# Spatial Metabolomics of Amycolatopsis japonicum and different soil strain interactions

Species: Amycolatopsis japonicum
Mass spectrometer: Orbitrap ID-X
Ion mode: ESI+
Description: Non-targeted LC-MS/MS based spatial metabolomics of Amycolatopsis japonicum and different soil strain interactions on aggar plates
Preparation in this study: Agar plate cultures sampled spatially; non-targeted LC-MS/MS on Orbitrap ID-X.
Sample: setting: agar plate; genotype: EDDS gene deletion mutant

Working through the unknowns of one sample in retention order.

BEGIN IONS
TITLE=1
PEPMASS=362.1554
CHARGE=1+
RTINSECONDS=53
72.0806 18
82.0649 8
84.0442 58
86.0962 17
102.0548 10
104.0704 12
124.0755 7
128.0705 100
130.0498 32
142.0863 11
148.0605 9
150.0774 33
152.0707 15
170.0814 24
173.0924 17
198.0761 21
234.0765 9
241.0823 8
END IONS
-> Best ion formula, uncertain: C14H24N3O8+. This scan alone may not settle the call. (p = 0.63)

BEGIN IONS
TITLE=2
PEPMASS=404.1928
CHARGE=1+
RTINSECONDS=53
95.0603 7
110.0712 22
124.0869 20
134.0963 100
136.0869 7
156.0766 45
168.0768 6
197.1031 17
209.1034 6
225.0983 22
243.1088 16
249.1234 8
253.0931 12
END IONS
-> Assigned ions: 156.0766 C6H10N3O2+, 134.0963 C9H12N+, 110.0712 C5H8N3+. [M+H]+ of C19H25N5O5; a weak lead is CNC(Cc1ccccc1)C(=O)NC(CNC(Cc1c[nH]cn1)C(=O)O)C(=O)O or something close to it. Likely class: Carboxylic acids and derivatives. (p = 0.68).
Structure candidates for C19H25N5O5 [M+H]+, most likely first: CNC(Cc1ccccc1)C(=O)NC(CNC(Cc1c[nH]cn1)C(=O)O)C(=O)O 68%; none of these 32%

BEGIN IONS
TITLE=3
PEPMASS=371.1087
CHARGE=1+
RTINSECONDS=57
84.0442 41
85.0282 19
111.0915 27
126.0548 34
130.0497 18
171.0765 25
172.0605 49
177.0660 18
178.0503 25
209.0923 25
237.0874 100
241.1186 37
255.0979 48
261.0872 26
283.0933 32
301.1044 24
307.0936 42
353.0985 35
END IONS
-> Main product ions: 255.0979 C11H15N2O5+, 237.0874 C11H13N2O4+, 172.0605 C7H10NO4+, 84.0442 C4H6NO+. Ion C15H19N2O9+, likely [M+H]+ of C15H18N2O9; structure open. (p = 0.87)

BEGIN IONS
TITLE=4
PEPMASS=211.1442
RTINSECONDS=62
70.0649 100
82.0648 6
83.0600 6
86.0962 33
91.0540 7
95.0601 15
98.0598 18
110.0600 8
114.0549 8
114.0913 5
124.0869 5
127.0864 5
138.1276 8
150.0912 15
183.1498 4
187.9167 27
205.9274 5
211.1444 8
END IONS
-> Peaks explained: 98.0598 C5H8NO+, 95.0601 C5H7N2+, 86.0962 C5H12N+, 70.0649 C4H8N+. Likely Cyclo(proline-leucine), CC(C)CC1NC(=O)C2CCCN2C1=O or a close isomer (C11H18N2O2, [M+H]+). (p = 0.78).
Structure candidates for C11H18N2O2 [M+H]+, most likely first: Cyclo(proline-leucine), CC(C)CC1NC(=O)C2CCCN2C1=O 78%; none of these 22%

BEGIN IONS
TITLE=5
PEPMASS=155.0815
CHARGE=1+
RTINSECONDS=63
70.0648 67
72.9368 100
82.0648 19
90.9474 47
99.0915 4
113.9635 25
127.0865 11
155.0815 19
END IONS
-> Main product ions: 127.0865 C6H11N2O+, 99.0915 C5H11N2+, 82.0648 C5H8N+, 70.0648 C4H8N+. Best ion formula, uncertain: C7H11N2O2+. Some main peaks are unassigned, so the spectrum may be mixed.

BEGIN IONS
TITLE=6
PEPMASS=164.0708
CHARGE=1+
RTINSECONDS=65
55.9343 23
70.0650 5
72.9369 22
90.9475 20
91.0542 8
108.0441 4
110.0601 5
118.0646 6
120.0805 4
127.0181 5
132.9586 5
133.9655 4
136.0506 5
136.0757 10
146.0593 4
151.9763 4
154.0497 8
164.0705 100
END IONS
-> Fragments: 136.0757 C8H10NO+, 91.0542 C7H7+. Best ion formula, uncertain: C9H10NO2+.

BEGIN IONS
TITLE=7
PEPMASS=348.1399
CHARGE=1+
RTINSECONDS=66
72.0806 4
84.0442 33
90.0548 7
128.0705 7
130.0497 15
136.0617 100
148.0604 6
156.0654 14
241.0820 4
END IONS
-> Main product ions: 156.0654 C7H10NO3+, 130.0497 C5H8NO3+, 90.0548 C3H8NO2+, 84.0442 C4H6NO+. Best ion formula, uncertain: C13H22N3O8+.

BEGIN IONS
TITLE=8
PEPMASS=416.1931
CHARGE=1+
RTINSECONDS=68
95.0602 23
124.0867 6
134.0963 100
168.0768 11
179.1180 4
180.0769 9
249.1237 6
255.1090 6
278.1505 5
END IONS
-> Main product ions: 180.0769 C8H10N3O2+, 168.0768 C7H10N3O2+, 134.0963 C9H12N+, 95.0602 C5H7N2+. Best ion formula, uncertain: C20H26N5O5+. (p = 0.68)

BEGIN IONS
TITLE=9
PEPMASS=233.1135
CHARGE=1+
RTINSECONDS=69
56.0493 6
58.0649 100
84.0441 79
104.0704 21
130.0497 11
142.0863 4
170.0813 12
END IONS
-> Peaks explained: 104.0704 C4H10NO2+, 84.0441 C4H6NO+, 58.0649 C3H8N+. [M+H]+ of C9H16N2O5, probably gamma-Glutamyl-2-aminobutyric acid, CCC(NC(=O)CCC(N)C(=O)O)C(=O)O. (p = 0.83).
Structure candidates for C9H16N2O5 [M+H]+, most likely first: gamma-Glutamyl-2-aminobutyric acid, CCC(NC(=O)CCC(N)C(=O)O)C(=O)O 83%; none of these 17%

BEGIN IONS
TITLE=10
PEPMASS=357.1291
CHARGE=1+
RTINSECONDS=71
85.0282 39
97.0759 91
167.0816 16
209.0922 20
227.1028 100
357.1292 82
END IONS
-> Tentative formulas, best first: C15H21N2O8+ (93% of fragment height). The first would be C15H20N2O8 as [M+H]+. Under C15H21N2O8+: peaks explained: 227.1028 C10H15N2O4+, 209.0922 C10H13N2O3+, 97.0759 C5H9N2+, 85.0282 C4H5O2+.

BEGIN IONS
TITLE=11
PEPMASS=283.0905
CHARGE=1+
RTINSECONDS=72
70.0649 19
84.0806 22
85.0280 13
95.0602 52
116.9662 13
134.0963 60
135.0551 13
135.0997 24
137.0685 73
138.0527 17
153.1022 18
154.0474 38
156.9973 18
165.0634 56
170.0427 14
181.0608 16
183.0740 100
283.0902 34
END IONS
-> Best ion formula, uncertain: C10H16N2NaO6+. Another ion of the same compound would help confirm this. (p = 0.56)

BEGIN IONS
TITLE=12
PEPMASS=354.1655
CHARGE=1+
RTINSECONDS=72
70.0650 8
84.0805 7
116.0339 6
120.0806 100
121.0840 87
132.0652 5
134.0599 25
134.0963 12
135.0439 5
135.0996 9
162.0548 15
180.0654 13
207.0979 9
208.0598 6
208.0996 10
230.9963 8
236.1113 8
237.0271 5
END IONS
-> Ion C16H24N3O6+, likely [M+H]+ of C16H23N3O6; structure open. This scan alone may not settle the call. (p = 0.81)

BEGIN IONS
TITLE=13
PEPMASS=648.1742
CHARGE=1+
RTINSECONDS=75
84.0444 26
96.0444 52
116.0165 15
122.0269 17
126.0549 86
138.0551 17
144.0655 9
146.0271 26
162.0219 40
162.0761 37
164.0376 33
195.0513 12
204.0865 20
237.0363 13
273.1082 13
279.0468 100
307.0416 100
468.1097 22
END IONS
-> Neutral losses: C6H12O6 to 468.1097. Small ions: 162.0761 C6H12NO4+, 144.0655 C6H10NO3+, 138.0551 C7H8NO2+, 126.0549 C6H8NO2+, 96.0444 C5H6NO+, 84.0444 C4H6NO+.

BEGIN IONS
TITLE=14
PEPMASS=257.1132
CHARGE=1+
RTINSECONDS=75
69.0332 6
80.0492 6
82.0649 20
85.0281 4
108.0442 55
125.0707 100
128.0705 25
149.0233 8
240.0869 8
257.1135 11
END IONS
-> Fragment formulas: 240.0869 C11H14NO5+, 149.0233 C8H5O3+, 128.0705 C6H10NO2+, 125.0707 C6H9N2O+, 108.0442 C6H6NO+, 82.0649 C5H8N+. Tentatively 1-(beta-Ribofuranosyl)-1,4-dihydronicotinamide, NC(=O)C1=CN(C2OC(CO)C(O)C2O)C=CC1 (C11H16N2O5, [M+H]+). (p = 0.51).
Structure candidates for C11H16N2O5 [M+H]+, most likely first: 1-(beta-Ribofuranosyl)-1,4-dihydronicotinamide, NC(=O)C1=CN(C2OC(CO)C(O)C2O)C=CC1 51%; none of these 49%

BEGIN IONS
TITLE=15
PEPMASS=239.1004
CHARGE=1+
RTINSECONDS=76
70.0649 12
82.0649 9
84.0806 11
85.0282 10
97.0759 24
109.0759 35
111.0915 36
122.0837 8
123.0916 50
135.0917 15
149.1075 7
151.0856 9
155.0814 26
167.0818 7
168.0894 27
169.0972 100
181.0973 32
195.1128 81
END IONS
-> Tentatively 2,5-Bis(acetylamino)pentanoic acid, CC(=O)NCCCC(NC(C)=O)C(=O)O (C9H16N2O4, [M+Na]+). Likely class: Carboxylic acids and derivatives. This scan alone may not settle the call. (p = 0.66).
Structure candidates for C9H16N2O4 [M+Na]+, most likely first: 2,5-Bis(acetylamino)pentanoic acid, CC(=O)NCCCC(NC(C)=O)C(=O)O 66%; none of these 34%
